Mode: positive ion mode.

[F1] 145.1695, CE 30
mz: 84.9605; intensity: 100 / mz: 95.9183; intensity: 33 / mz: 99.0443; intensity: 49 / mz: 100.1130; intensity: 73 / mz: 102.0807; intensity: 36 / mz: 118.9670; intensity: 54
Precursor loses C2H7N to 100.1130. C8H21N2+; most likely C8H20N2 as [M+H]+. No structure assigned. Much of the strong signal is not assigned to this ion. Observed at 1148 s.

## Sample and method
Species: Homo sapiens
MS platform: Agilent 6545 QTOF
Extract: 80% methanol
Strain: MDA-MB-231
Material: breast cancer cells
Genotype: control (empty vector)
Run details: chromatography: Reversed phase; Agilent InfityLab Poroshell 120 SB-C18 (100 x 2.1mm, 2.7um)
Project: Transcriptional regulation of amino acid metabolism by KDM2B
